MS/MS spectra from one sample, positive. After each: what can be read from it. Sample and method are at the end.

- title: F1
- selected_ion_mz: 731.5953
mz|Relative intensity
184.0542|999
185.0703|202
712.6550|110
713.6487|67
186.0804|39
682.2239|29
Tentative composition C41H82N2O6P+. What was isolated is the M+2 isotope of that ion. Eluted at 18.4 min.

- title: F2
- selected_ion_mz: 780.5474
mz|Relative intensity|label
597.4846|999|
721.4765|616|C39H71NaO8P+ (C3H9N lost)
146.9816|612|C2H5NaO4P+
780.5516|404|C42H80NNaO8P+ (precursor)
575.5026|296|
184.0731|108|
465.2362|40|C23H39NaO6P+
Ion C42H80NNaO8P+, likely [M+Na]+ of C42H80NO8P; structure open. Class: Glycerophospholipids. Eluted at 18.9 min.

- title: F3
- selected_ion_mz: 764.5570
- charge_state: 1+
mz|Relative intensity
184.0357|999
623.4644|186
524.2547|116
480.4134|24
Tentative composition C44H79NO7P+. Eluted at 18.2 min.

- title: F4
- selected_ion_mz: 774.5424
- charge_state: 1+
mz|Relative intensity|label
390.2794|999|C27H36NO+
385.2747|322|C25H37O3+
756.5774|173|
184.0535|98|
185.0623|25|
391.0146|23|
Tentative composition C45H77NO7P+. Eluted at 19.6 min.

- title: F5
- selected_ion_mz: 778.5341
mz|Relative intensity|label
595.4701|999|
719.4620|580|C39H69NaO8P+ (C3H9N lost)
146.9819|519|C2H5NaO4P+
778.5356|328|C42H78NNaO8P+ (precursor)
573.4878|276|C37H65O4+
596.4744|81|
720.4684|53|
184.0735|46|
463.2222|32|
574.4907|24|
Tentative composition C42H78NNaO8P+. Class: Glycerophospholipids. Eluted at 17.4 min.

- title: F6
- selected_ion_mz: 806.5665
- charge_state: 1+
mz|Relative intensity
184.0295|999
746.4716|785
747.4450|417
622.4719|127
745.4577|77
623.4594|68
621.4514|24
Tentative composition C46H81NO8P+. This scan alone may not settle the call. Some main peaks are unassigned, so the spectrum may be mixed. Eluted at 17.5 min.

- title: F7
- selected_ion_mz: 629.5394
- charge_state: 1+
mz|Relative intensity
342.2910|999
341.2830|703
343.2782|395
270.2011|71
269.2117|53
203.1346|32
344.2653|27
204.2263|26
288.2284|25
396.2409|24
Tentative composition C41H71O4+. Eluted at 16.9 min.

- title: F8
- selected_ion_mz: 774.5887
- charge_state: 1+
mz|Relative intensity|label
184.0307|999|
185.0154|280|
390.2107|122|C18H32NO8+
186.0450|117|
385.2145|64|C27H29O2+
650.4482|46|
756.5906|43|
715.6292|27|
Tentative composition C46H80NO8+. Eluted at 19.8 min.

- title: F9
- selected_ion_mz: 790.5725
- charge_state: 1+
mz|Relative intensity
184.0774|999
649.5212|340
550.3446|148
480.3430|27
Tentative composition C46H81NO7P+. Eluted at 19.0 min.

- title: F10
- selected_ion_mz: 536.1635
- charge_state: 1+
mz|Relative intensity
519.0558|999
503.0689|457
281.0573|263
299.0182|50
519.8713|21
Reads as siloxane background ion. This scan alone may not settle the call. Eluted at 18.4 min.

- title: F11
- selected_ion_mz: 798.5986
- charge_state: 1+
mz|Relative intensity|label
184.0762|999|C12H10NO+
674.5479|328|C38H77NO6P+ (C7H8O2 lost)
673.5964|235|
510.3655|21|
Tentative composition C45H85NO8P+. Eluted at 20.0 min.

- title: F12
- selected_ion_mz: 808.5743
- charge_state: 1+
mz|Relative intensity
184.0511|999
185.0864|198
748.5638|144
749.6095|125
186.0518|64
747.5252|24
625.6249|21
Tentative composition C46H81NO8P+. What was isolated is the M+2 isotope of that ion. Eluted at 17.4 min.

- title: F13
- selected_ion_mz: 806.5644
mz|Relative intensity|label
623.5011|999|
747.4929|544|C41H73NaO8P+ (C3H9N lost)
146.9818|479|C2H5NaO4P+
806.5666|334|C44H82NNaO8P+ (precursor)
601.5189|283|C39H69O4+
184.0734|192|
465.2374|29|
Likely the lipid PC 36:3 (C44H82NO8P, [M+Na]+). Eluted at 18.9 min.

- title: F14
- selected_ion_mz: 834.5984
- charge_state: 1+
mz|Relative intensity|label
184.0401|999|C11H6NO2+
774.5608|834|
775.5287|407|C45H76O8P+ (C3H9N lost)
650.5408|150|
651.4912|110|
773.6871|88|
649.5452|22|
A weak lead: PC 40:6, C48H84NO8P, [M+H]+. This scan alone may not settle the call. Eluted at 19.8 min.

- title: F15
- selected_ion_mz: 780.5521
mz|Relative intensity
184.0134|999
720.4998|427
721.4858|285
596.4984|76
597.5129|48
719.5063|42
Tentative composition C44H79NO8P+. Class: Glycerophospholipids. Eluted at 17.5 min.

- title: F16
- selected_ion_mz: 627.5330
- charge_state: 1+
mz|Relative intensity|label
341.3049|999|C21H41O3+
627.5339|422|C41H71O4+ (precursor)
95.0852|302|C7H11+
119.0854|232|C9H11+
203.1794|216|C15H23+
133.1011|187|C10H13+
91.0539|183|C7H7+
109.1010|182|C8H13+
105.0696|165|C8H9+
93.0695|108|C7H9+
395.3149|106|C24H43O4+
123.1168|100|C9H15+
97.1009|96|C7H13+
131.0854|91|C10H11+
147.1168|90|C11H15+
107.0854|89|C8H11+
121.1010|86|C9H13+
117.0697|82|C9H9+
267.2679|61|C18H35O+
269.2261|61|C20H29+
171.1167|59|C13H15+
145.1011|59|C11H13+
Tentative composition C41H71O4+. Eluted at 16.8 min.

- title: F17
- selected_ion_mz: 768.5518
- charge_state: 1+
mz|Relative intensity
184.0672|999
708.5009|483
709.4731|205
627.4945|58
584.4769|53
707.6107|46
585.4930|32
Tentative composition C43H79NO8P+. Some main peaks are unassigned, so the spectrum may be mixed. Eluted at 17.6 min.

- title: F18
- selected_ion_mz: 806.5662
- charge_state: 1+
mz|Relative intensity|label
747.4958|999|C43H72O8P+ (C3H9N lost)
746.5280|483|
184.0402|179|C11H6NO2+
623.4685|149|C40H63O5+ (C6H18NO3P lost)
622.5023|105|
745.5192|37|
Likely the lipid PC 38:6 (C46H80NO8P, [M+H]+). Eluted at 18.4 min.

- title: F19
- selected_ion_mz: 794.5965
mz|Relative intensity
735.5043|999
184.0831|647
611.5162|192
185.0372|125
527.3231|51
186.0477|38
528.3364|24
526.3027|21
Tentative composition C46H83NO7P+. What was isolated is the M+2 isotope of that ion. Eluted at 19.6 min.

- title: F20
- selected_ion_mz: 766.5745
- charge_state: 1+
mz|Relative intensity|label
184.0499|999|
625.5238|191|
526.3173|104|
626.5151|47|C40H68NO4+ (C4H13O3P lost)
184.9624|32|
480.3582|25|
Tentative composition C44H81NO7P+. This scan alone may not settle the call. Eluted at 19.4 min.

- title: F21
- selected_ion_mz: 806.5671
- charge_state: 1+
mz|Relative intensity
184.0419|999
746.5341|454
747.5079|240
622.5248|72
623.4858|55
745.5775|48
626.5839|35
Tentative composition C46H81NO8P+. Eluted at 17.8 min.

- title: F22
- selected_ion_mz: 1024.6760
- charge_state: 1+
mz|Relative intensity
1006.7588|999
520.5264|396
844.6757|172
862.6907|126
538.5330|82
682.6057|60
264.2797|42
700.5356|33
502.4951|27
Tentative composition C52H98NO18+. This scan alone may not settle the call. Some main peaks are unassigned, so the spectrum may be mixed. Eluted at 17.6 min.

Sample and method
Organism or sample type: Homo sapiens
Preparation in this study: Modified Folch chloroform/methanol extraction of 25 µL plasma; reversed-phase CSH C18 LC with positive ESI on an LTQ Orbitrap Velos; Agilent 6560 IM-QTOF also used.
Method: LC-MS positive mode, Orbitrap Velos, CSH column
Extract: modified Folch chloroform/methanol
Material: plasma
Data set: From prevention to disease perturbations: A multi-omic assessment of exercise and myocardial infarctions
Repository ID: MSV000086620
